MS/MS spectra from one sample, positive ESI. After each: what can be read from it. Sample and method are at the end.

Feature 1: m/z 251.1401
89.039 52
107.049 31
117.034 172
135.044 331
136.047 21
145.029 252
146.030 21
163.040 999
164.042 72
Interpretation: Likely Caffeoyl putrescin, NCCCCNC(=O)C=Cc1ccc(O)c(O)c1 (C13H18N2O3, [M+H]+). Estimated probability 0.88. It comes off at 129 s.
Fragment ions: m/z 89.039 C7H5+; m/z 117.034 C8H5O+; m/z 135.044 C8H7O2+ (piece *C=Cc1ccc(O)c(O)c1); m/z 163.040 C9H7O3+ caffeoyl acylium
Chance of each structure for C13H18N2O3 [M+H]+: Caffeoyl putrescin, NCCCCNC(=O)C=Cc1ccc(O)c(O)c1 0.88; none of these 0.12

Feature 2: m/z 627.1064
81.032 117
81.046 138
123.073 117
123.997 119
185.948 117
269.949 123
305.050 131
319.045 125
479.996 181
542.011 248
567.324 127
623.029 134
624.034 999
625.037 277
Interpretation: No annotation. It comes off at 142 s.

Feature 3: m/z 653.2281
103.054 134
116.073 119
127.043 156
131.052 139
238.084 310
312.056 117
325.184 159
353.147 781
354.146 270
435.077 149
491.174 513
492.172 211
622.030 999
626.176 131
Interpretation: Precursor loses C6H10O5 to 491.174. Low-mass fragments fit 103.054 C8H7+. It comes off at 188 s.

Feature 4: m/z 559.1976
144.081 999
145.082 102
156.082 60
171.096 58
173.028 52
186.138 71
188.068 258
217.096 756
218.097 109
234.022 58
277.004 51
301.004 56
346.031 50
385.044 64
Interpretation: Low-mass fragments fit 156.082 C11H10N+, 144.081 C10H10N+. It comes off at 197 s.

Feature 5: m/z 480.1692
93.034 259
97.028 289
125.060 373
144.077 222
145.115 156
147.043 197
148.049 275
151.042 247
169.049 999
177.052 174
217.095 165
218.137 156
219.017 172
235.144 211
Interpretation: Low-mass fragments fit 93.034 C6H5O+. Tentative formulas, best first: C17H31NNaO13+ (87% of fragment height). It comes off at 199 s.

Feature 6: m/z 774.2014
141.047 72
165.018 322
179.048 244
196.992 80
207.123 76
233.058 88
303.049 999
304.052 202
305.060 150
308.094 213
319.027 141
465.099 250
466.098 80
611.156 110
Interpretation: Likely formula C31H39N3O18S ([M+H]+, ion C31H40N3O18S+). This scan alone may not settle the call. Estimated probability 0.84. It comes off at 202 s.
Fragment ions: m/z 141.047 C6H9N2S+; m/z 165.018 C8H5O4+; m/z 196.992 C4H5O9+; m/z 207.123 C9H19O5+

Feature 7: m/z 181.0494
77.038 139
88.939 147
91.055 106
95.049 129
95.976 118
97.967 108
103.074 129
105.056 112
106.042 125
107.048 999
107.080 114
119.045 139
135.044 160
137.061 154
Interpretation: Likely formula C9H8O4 ([M+H]+, ion C9H9O4+). Estimated probability 0.82. It comes off at 204 s.
Fragment ions: m/z 77.038 C6H5+; m/z 91.055 C7H7+ (C2H2O4 lost); m/z 95.049 C6H7O+ (C3H2O3 lost); m/z 107.048 C7H7O+ (C2H2O3 lost); m/z 135.044 C8H7O2+ (CH2O2 lost)

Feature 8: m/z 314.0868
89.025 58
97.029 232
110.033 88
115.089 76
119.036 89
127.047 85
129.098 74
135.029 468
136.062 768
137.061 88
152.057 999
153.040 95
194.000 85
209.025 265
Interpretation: Low-mass fragments fit 97.029 C5H5O2+. It comes off at 206 s.

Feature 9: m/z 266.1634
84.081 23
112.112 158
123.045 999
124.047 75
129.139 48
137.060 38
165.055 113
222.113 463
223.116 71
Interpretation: Low-mass fragments fit 112.112 C7H14N+. It comes off at 221 s.

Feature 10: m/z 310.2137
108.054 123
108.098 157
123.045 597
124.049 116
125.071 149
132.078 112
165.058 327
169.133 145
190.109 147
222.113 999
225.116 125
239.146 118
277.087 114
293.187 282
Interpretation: Likely formula C16H27N3O3 ([M+H]+, ion C16H28N3O3+). Estimated probability 0.74. It comes off at 221 s.
Fragment ions: m/z 108.054 C5H6N3+; m/z 123.045 C7H7O2+; m/z 125.071 C6H9N2O+; m/z 169.133 C9H17N2O+; m/z 222.113 C12H16NO3+ (C4H12N2 lost); m/z 293.187 C16H25N2O3+ (NH3 lost)
Chance of each structure for C16H27N3O3 [M+H]+: NCCCCNCCCNC(=O)CCc1ccc(O)c(O)c1 0.39; NCCCNCCCCNC(=O)CCc1ccc(O)c(O)c1 0.04; none of these 0.57

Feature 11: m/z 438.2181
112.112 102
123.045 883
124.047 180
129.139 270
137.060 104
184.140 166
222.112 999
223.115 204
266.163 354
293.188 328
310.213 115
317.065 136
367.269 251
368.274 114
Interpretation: Low-mass fragments fit 129.139 C7H17N2+, 112.112 C7H14N+. It comes off at 224 s.

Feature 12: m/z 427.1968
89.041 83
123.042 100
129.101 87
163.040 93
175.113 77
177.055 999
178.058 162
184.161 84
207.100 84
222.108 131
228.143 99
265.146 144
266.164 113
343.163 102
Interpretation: Precursor loses C6H10O5 to 265.146. It comes off at 228 s.

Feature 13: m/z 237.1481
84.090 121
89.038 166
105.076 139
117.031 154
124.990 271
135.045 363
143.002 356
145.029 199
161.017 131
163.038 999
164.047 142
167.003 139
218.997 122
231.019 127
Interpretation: Low-mass fragments fit 89.038 C7H5+. It comes off at 243 s.

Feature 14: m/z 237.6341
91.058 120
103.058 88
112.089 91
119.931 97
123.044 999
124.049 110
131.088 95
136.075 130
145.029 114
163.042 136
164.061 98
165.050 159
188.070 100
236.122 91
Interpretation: No confident match or formula. It comes off at 253 s.

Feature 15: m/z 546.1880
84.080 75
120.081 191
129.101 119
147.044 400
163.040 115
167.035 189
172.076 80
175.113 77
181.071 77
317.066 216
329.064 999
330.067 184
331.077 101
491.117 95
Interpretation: Low-mass fragments fit 120.081 C8H10N+, 84.080 C5H10N+. Often a marker: 120.081 (phenylalanine immonium); isomers are possible. It comes off at 253 s.

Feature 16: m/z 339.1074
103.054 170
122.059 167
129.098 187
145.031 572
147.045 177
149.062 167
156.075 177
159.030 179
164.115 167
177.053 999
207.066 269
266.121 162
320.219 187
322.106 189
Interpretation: Best ion formula, uncertain: C16H19O8+. It comes off at 257 s.

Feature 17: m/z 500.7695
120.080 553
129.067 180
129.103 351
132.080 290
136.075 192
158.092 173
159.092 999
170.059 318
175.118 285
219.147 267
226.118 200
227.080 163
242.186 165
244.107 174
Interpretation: Low-mass fragments fit 132.080 C9H10N+. It comes off at 270 s.

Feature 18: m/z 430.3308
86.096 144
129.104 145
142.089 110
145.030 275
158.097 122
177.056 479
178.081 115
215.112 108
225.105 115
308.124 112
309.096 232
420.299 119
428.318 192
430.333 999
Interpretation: Best ion formula, uncertain: C27H44NO3+. It comes off at 277 s.

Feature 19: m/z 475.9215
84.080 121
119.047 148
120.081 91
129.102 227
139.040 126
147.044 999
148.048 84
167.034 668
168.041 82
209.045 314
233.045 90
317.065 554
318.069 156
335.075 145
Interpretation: Low-mass fragments fit 120.081 C8H10N+, 84.080 C5H10N+. It comes off at 282 s.

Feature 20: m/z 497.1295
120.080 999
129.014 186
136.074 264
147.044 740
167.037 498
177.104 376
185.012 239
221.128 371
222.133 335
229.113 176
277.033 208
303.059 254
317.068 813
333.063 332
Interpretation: Precursor loses C6H12O6 to 317.068. Low-mass fragments fit 120.080 C8H10N+. Often a marker: 120.080 (phenylalanine immonium); isomers are possible. It comes off at 291 s.

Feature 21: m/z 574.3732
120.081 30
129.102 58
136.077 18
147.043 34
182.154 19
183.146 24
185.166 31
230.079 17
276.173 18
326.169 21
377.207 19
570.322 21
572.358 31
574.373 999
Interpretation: Low-mass fragments fit 136.077 C8H10NO+, 120.081 C8H10N+. Often a marker: 136.077 (tyrosine immonium), 120.081 (phenylalanine immonium); isomers are possible. It comes off at 302 s.

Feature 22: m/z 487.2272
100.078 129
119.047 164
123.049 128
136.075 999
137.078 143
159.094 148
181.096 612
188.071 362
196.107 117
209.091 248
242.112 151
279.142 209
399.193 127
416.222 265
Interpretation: No annotation. It comes off at 311 s.

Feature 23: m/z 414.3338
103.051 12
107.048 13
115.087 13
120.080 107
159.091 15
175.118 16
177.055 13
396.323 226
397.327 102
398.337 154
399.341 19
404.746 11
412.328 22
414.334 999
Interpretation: Composition C27H44NO2+; not identified further. This scan alone may not settle the call. Estimated probability 0.90. It comes off at 312 s.
Fragment ions: m/z 120.080 C8H10N+; m/z 396.323 C27H42NO+ (H2O lost)
Chance of each structure for C27H43NO2 [M+H]+: CC1CCC2N(C1)CC1C3CC4C(CC=C5CC(O)CCC54C)C3CCC1C2(C)O 0.11; none of these 0.89

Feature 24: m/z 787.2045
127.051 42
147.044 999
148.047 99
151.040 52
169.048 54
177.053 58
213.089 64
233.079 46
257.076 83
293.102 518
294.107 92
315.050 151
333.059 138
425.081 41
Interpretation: Best ion formula, uncertain: C37H39O19+. Estimated probability 0.82. It comes off at 322 s.
Fragment ions: m/z 147.044 C9H7O2+; m/z 177.053 C10H9O3+; m/z 213.089 C14H13O2+; m/z 233.079 C13H13O4+; m/z 293.102 C15H17O6+; m/z 315.050 C16H11O7+; m/z 333.059 C16H13O8+

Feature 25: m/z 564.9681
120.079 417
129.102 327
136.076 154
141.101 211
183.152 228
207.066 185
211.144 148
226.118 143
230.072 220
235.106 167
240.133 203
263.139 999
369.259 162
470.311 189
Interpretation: Low-mass fragments fit 136.076 C8H10NO+. Often a marker: 136.076 (tyrosine immonium); isomers are possible. It comes off at 323 s.

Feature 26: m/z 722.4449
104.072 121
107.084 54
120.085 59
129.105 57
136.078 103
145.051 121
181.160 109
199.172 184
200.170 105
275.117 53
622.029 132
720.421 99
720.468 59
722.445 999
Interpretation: Low-mass fragments fit 104.072 C4H10NO2+. It comes off at 326 s.

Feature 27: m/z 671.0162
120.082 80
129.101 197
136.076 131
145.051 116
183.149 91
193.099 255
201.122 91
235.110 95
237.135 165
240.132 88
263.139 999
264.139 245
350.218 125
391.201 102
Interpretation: Low-mass fragments fit 120.082 C8H10N+. It comes off at 334 s.

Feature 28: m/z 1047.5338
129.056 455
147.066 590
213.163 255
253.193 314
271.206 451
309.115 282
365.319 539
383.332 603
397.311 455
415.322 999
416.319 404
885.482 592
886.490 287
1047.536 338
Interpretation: Likely formula C51H84O23 ([M+H-H2O]+, ion C51H83O22+). Likely class: Steroids and steroid derivatives. Estimated probability 0.91. It comes off at 348 s.
Fragment ions: m/z 129.056 C6H9O3+; m/z 147.066 C6H11O4+; m/z 213.163 C16H21+; m/z 253.193 C19H25+; m/z 271.206 C19H27O+; m/z 365.319 C27H41+; m/z 383.332 C27H43O+; m/z 397.311 C27H41O2+; m/z 415.322 C27H43O3+; m/z 885.482 C45H73O17+; m/z 1047.536 precursor
Chance of each structure: CC(CCC1(O)OC2CC3C4CC=C5CC(OC6OC(COC7OC(CO)C(O)C(O)C7O)C(O)C(O)C6OC6OC(C)C(O)C(O)C6O)CCC5(C)C4CCC3(C)C2C1C)COC1OC(CO)C(O)C(O)C1O as [M+H-H2O]+ 0.09; Protodeltonin, CC(CCC1(O)OC2CC3C4CC=C5CC(OC6OC(CO)C(OC7OC(CO)C(O)C(O)C7O)C(O)C6OC6OC(C)C(O)C(O)C6O)CCC5(C)C4CCC3(C)C2C1C)COC1OC(CO)C(O)C(O)C1O as [M+H-H2O]+ 0.05; CC(CO)CCC1(O)OC2CC3C4CC=C5CC(OC6OC(CO)C(OC7OC(CO)C(O)C(O)C7OC7OC(CO)C(O)C(O)C7O)C(O)C6OC6OC(C)C(O)C(O)C6O)CCC5(C)C4CCC3(C)C2C1C as [M+H-H2O]+ 0.05; CC1=C(CCC(C)COC2OC(CO)C(O)C(O)C2O)OC2CC3C4CC=C5CC(OC6OC(CO)C(OC7OC(CO)C(O)C(O)C7O)C(O)C6OC6OC(C)C(O)C(O)C6O)CCC5(C)C4CCC3(C)C12 as [M+H]+ 0.04; CC(CCC1(O)OC2CC3C4CC=C5CC(OC6OC(CO)C(O)C(O)C6OC6OC(C)C(O)C(O)C6O)CCC5(C)C4CCC3(C)C2C1C)COC1OC(CO)C(O)C(O)C1OC1OC(CO)C(O)C(O)C1O as [M+H-H2O]+ 0.04; none of these 0.73

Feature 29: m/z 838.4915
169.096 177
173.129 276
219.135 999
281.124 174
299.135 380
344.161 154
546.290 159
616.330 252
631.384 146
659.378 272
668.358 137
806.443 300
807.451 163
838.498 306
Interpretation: Precursor loses CH5N to 807.451. It comes off at 348 s.

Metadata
Organism: Solanum tuberosum
MS platform: maXis Impact
Sample metadata: flesh color: Purple; strain: Purple Majesty; treatment: Microwaved; method: C18 reversed-phase, positive polarity, maXis Impact; material: potato tuber
Project: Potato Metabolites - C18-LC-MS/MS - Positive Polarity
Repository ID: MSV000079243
